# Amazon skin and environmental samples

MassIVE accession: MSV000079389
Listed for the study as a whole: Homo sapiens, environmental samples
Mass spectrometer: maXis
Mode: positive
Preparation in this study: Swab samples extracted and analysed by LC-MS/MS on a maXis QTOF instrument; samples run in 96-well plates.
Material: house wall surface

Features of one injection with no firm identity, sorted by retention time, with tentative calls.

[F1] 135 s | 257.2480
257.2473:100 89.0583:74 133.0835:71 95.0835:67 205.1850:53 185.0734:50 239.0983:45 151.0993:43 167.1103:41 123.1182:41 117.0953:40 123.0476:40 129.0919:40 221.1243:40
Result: Best ion formula, uncertain: C16H33O2+. Some main peaks are unassigned, so the spectrum may be mixed.

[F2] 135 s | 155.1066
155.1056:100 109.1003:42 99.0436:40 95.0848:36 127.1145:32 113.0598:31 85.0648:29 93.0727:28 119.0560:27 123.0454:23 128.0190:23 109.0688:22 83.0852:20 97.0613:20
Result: The ion is C9H15O2+.

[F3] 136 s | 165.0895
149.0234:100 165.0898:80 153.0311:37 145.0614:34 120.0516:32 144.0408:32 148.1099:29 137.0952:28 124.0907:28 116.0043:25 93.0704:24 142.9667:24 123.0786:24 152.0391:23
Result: Best ion formula, uncertain: C8H14NaO2+. A better scan would help confirm this. Some main peaks are unassigned, so the spectrum may be mixed.

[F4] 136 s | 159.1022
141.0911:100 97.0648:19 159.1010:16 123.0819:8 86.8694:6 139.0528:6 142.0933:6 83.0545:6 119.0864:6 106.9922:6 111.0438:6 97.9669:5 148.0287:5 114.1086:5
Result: The ion is C8H15O3+. A better scan would help confirm this. Estimated probability 0.98.
Annotated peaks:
97.0648 C6H9O+ (C2H6O2 lost)
111.0438 C6H7O2+ (C2H8O lost)
141.0911 C8H13O2+ (H2O lost)
159.1010 C8H15O3+ precursor

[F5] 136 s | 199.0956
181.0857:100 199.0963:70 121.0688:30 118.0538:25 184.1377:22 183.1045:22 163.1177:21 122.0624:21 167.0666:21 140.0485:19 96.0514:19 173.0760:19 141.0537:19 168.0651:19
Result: Best ion formula, uncertain: C10H15O4+. A better scan would help confirm this. Some main peaks are unassigned, so the spectrum may be mixed.

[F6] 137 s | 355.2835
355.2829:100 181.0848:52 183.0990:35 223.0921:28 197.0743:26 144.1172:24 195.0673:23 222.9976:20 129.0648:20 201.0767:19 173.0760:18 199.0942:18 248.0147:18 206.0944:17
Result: Best ion formula, uncertain: C21H39O4+. This spectrum alone may not be enough to confirm it. Some main peaks are unassigned, so the spectrum may be mixed.

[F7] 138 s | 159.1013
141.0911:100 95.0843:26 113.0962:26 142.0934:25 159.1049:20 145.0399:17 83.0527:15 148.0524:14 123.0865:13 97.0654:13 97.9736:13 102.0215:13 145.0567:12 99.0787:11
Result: The ion is C8H15O3+.

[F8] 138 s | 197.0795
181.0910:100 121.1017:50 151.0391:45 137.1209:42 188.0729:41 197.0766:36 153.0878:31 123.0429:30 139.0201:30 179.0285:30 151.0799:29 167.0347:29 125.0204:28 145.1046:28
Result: Best ion formula, uncertain: C8H14NaO4+. Another ion of the same compound would help confirm this. Some main peaks are unassigned, so the spectrum may be mixed.
